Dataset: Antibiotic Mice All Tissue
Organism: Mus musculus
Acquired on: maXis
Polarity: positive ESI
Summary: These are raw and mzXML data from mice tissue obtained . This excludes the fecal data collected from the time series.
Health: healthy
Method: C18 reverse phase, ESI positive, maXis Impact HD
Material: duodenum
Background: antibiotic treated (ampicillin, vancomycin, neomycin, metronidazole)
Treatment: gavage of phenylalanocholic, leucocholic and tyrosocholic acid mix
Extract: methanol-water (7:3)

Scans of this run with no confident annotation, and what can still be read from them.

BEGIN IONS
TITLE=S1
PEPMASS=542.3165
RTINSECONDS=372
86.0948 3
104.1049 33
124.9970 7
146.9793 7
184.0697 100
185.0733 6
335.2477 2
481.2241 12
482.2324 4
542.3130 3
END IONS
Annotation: Best ion formula, uncertain: C26H48NNaO7P+. The selected precursor is its M+2 isotope peak. (p = 0.65)

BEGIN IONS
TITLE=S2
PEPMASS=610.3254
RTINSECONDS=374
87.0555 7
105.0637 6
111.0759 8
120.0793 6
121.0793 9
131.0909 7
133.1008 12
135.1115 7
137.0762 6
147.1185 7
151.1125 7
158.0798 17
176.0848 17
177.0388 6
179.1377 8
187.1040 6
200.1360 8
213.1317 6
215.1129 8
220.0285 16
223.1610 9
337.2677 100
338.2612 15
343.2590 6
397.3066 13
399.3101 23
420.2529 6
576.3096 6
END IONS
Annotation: Fragments with one fitting formula: 151.1125 C10H15O+, 135.1115 C5H15N2O2+, 133.1008 C10H13+, 87.0555 C3H7N2O+. No confident formula. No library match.

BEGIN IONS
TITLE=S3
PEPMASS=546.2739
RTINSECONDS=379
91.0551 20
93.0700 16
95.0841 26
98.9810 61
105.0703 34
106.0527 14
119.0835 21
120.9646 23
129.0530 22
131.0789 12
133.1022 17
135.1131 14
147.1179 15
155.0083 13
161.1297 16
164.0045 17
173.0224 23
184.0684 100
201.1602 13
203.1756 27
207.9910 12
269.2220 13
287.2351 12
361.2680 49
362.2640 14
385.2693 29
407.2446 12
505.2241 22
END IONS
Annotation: Fragments with one fitting formula: 105.0703 C8H9+, 93.0700 C7H9+, 91.0551 C7H7+. Often a marker: 91.0551 (benzyl or tropylium); isomers are possible. No confident formula. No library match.

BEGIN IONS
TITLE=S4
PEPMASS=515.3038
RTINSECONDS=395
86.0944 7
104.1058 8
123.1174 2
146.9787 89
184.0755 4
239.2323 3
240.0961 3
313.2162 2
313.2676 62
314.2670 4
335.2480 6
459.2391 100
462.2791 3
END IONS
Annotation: Losses from the precursor: C4H8 to 459.2391. Fragments with one fitting formula: 104.1058 C5H14NO+. No confident formula. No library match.

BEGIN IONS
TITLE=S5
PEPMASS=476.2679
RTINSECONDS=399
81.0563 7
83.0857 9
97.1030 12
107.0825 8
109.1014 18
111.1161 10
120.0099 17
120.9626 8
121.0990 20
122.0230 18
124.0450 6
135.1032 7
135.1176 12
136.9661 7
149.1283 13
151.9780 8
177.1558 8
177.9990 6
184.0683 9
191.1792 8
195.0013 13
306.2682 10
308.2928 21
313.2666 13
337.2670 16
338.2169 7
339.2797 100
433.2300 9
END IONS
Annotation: Fragments with one fitting formula: 135.1176 C10H15+, 111.1161 C8H15+, 109.1014 C8H13+, 83.0857 C6H11+. No confident formula. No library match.

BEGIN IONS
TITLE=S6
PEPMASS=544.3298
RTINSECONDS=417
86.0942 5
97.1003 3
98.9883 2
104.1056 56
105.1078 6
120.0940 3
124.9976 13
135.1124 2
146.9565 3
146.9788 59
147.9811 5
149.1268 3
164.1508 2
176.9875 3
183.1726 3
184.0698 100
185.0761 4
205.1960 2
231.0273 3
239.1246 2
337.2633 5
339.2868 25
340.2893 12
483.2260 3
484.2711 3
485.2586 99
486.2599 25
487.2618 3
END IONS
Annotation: Losses from the precursor: C3H9N to 485.2586. Fragments with one fitting formula: 104.1056 C5H14NO+. Often a marker: 104.1056 (choline); isomers are possible. No confident formula. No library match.

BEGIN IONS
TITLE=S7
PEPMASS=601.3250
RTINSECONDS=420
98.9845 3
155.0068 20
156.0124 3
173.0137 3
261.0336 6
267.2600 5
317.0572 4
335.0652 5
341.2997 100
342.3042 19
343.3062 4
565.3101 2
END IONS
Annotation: Best ion formula, uncertain: C32H51NaO7P+. This ion alone may not settle the call.

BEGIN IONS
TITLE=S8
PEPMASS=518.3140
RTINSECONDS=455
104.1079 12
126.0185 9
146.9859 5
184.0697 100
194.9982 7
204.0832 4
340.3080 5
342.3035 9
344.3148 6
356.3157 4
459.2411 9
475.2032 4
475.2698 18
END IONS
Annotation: Fragments with one fitting formula: 126.0185 C5H4NO3+, 104.1079 C5H14NO+. No confident formula. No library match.

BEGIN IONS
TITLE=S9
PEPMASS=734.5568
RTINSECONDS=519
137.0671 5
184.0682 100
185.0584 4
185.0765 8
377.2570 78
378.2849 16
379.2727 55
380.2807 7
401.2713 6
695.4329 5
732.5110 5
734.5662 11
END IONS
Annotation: Best ion formula, uncertain: C43H76NO8+. (p = 0.60).
Assigned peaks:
- 185.0584 C12H9O2+
- 377.2570 C22H35NO4+•
- 378.2849 C19H40NO6+
- 379.2727 C22H37NO4+•
- 380.2807 C22H38NO4+

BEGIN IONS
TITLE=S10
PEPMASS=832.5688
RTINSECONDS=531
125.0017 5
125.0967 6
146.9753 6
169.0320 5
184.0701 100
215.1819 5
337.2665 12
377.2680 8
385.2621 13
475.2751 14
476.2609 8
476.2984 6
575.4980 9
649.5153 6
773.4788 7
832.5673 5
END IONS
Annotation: Best ion formula, uncertain: C44H83NO11P+.

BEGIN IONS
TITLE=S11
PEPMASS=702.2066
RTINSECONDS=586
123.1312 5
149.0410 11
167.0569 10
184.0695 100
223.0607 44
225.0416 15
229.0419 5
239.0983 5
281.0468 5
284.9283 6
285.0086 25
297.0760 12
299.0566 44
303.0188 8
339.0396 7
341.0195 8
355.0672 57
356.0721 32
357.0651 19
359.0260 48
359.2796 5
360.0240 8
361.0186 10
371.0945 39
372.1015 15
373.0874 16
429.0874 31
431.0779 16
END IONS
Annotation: Reads as siloxane background ion. (p = 0.95)

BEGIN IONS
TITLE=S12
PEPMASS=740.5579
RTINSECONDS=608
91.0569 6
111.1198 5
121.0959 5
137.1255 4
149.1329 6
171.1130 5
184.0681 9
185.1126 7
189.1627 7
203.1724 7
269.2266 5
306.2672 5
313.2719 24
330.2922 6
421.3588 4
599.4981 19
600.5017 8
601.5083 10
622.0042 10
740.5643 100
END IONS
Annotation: Probably HexCer 34:0;O3, C40H79NO9, as [M+Na]+. This ion alone may not settle the call. (p = 0.85).
Assigned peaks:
- 149.1329 C11H17+
- 189.1627 C14H21+
- 269.2266 C20H29+
- 313.2719 C19H37O3+
- 330.2922 C23H38O+•
- 601.5083 C38H67NO4+•
- 740.5643 C40H79NNaO9+ (precursor)

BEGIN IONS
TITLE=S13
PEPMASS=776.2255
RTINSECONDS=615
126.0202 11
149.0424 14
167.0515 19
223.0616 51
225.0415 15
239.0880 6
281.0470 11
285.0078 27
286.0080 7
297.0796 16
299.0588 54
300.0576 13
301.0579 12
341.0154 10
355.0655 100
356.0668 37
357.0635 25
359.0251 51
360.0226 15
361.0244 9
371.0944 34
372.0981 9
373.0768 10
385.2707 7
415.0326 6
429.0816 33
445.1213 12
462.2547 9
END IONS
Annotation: Reads as siloxane background ion. (p = 0.95)

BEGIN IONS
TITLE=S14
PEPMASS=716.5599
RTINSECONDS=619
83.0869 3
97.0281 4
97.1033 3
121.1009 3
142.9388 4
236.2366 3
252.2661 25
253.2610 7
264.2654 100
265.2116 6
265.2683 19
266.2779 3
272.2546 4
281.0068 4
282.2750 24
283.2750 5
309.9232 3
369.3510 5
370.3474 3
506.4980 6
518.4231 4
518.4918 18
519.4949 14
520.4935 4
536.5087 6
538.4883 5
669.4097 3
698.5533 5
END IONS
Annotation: The ion is C40H78NO9+. This scan alone may not settle the call. Much of the strong signal is not assigned to this ion.

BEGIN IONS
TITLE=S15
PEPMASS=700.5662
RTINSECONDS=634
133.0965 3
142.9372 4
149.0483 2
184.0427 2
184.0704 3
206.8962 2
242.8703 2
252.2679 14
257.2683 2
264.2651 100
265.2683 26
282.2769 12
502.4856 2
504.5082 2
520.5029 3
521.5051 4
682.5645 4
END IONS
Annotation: The ion is C40H78NO8+. This scan alone may not settle the call. Much of the strong signal is not assigned to this ion.
